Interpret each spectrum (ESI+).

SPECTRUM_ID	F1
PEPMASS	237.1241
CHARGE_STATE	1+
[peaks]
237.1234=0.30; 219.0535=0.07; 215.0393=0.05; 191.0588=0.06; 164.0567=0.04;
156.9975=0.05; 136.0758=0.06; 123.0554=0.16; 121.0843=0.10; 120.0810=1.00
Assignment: Ion C12H17N2O3+, likely [M+H]+ of C12H16N2O3; structure open. Class: Carboxylic acids and derivatives. RT = 42 s

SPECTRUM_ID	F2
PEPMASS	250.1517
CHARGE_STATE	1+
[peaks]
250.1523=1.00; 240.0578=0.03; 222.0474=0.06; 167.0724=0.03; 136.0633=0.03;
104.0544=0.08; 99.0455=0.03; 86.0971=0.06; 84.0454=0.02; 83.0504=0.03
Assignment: Fragments with one fitting formula: 86.0971 C5H12N+. RT = 44 s

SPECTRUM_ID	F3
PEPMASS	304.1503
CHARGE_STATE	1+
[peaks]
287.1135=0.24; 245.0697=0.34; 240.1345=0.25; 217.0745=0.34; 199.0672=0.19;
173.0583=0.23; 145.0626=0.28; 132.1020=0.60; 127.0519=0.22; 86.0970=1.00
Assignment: Mass differences fit CH2O2 + H2O to 240.1345. Tentative composition C12H22N3O6+. RT = 58 s.
Candidates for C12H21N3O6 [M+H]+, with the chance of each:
- Gly-Asp-Leu, CC(C)CC(NC(=O)C(CC(=O)O)NC(=O)CN)C(=O)O, p=20%
- Asp-Gly-Ile, CCC(C)C(NC(=O)CNC(=O)C(N)CC(=O)O)C(=O)O, p=11%
- Asp-Gly-Leu, CC(C)CC(NC(=O)CNC(=O)C(N)CC(=O)O)C(=O)O, p=11%
- Leu-Gly-Asp, CC(C)CC(N)C(=O)NCC(=O)NC(CC(=O)O)C(=O)O, p=3%
- other, p=55%

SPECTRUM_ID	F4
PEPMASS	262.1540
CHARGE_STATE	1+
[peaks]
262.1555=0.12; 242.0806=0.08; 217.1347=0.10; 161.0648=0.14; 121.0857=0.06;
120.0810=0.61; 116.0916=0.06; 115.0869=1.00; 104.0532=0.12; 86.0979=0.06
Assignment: Ion C14H20N3O2+, likely [M+H]+ of C14H19N3O2; structure open. RT = 96 s

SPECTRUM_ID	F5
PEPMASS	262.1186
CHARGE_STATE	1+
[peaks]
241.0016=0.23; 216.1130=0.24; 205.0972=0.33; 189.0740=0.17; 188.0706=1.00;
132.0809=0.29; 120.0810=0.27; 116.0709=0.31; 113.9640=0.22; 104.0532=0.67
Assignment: Mass differences fit CH2O2 to 216.1130. Tentatively Glycyl-tryptophan, NCC(=O)NC(Cc1c[nH]c2ccccc12)C(=O)O or a related isomer (C13H15N3O3, [M+H]+). Class: Carboxylic acids and derivatives. RT = 102 s.
Candidates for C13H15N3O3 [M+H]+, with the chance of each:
- Glycyl-tryptophan, NCC(=O)NC(Cc1c[nH]c2ccccc12)C(=O)O, p=67%
- other, p=33%

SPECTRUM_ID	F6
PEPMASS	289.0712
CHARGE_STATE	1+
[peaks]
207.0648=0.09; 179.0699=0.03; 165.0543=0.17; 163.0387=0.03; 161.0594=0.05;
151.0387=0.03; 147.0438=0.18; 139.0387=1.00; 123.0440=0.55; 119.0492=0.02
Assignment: Ion C15H13O6+, likely [M+H]+ of C15H12O6; structure open. Class: Flavonoids. RT = 105 s.
Candidates, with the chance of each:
- O=C1C=CC(C2Oc3cc(O)cc(O)c3CC2O)=CC1=O as [M+H]+, p=18%
- Epigallocatechin, Oc1cc(O)c2c(c1)OC(c1cc(O)c(O)c(O)c1)C(O)C2 as [M+H-H2O]+, p=5%
- Oc1ccc2c(c1)OC1c3c(O)cc(O)cc3OC2C1O as [M+H]+, p=3%
- other, p=74%

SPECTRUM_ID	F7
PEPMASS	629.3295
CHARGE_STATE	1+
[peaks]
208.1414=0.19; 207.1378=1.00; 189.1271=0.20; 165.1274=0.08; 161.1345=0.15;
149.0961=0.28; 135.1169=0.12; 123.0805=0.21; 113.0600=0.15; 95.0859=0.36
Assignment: Fragments with one fitting formula: 135.1169 C10H15+, 123.0805 C8H11O+, 113.0600 C6H9O2+, 95.0859 C7H11+. RT = 122 s

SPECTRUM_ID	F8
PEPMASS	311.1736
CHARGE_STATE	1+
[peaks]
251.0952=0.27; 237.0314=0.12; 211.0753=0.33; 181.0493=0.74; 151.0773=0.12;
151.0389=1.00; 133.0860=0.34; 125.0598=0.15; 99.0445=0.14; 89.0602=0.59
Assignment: Fragments with one fitting formula: 133.0860 C6H13O3+, 125.0598 C7H9O2+, 99.0445 C5H7O2+, 89.0602 C4H9O2+. RT = 124 s

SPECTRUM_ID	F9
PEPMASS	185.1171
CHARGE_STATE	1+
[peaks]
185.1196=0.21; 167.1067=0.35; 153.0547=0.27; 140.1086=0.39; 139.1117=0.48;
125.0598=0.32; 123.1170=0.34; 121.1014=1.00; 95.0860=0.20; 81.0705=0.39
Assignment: Mass differences fit H2O to 167.1067, CH2O2 to 139.1117, CH2O2 + H2O to 121.1014. Fragments with one fitting formula: 125.0598 C7H9O2+, 123.1170 C9H15+, 121.1014 C9H13+, 95.0860 C7H11+, 81.0705 C6H9+. RT = 132 s

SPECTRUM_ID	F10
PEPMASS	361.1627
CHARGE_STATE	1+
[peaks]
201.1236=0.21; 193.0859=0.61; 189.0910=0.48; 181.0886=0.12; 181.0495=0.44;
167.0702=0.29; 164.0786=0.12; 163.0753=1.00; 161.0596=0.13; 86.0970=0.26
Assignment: Fragments with one fitting formula: 86.0970 C5H12N+. RT = 137 s

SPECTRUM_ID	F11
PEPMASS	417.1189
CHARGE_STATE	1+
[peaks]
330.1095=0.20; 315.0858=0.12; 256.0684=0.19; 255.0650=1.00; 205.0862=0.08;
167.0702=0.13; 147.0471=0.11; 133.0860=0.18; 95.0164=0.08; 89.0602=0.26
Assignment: Ion C21H21O9+, likely [M+H]+ of C21H20O9; structure open. Class: Flavonoids. RT = 138 s

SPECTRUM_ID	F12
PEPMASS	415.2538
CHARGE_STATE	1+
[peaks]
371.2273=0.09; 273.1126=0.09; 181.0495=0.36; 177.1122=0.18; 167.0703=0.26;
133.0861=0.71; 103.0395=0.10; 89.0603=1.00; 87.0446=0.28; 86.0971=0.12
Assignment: Fragments with one fitting formula: 133.0861 C6H13O3+, 103.0395 C4H7O3+, 89.0603 C4H9O2+, 87.0446 C4H7O2+, 86.0971 C5H12N+. RT = 148 s

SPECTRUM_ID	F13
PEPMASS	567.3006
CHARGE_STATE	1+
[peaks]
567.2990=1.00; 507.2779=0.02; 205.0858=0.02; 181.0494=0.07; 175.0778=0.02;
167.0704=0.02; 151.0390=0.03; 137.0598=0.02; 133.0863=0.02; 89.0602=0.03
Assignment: Fragments with one fitting formula: 133.0863 C6H13O3+, 89.0602 C4H9O2+. RT = 165 s

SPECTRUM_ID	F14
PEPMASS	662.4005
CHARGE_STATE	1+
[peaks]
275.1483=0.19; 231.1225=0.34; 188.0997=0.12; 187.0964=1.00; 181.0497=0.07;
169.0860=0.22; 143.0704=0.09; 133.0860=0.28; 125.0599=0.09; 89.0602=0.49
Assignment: Fragments with one fitting formula: 143.0704 C7H11O3+, 133.0860 C6H13O3+, 125.0599 C7H9O2+, 89.0602 C4H9O2+. RT = 187 s

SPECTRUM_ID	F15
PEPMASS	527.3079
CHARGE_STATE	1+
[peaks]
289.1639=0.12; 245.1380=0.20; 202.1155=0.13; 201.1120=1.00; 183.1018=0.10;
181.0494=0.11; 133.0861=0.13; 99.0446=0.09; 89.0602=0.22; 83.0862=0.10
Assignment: Likely O=C(CCCCCCC(=O)OCCOCCOCCOCCO)OCCOCCOCCOCCO (C24H46O12, [M+H]+). RT = 193 s.
Candidates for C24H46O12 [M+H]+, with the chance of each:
- O=C(CCCCCCC(=O)OCCOCCOCCOCCO)OCCOCCOCCOCCO, p=71%
- other, p=29%

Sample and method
Listed for the study as a whole: Homo sapiens, environmental samples
Instrument: Orbitrap (Q-Exactive)
Preparation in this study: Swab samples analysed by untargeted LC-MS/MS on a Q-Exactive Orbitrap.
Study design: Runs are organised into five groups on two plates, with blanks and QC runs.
Material: swab
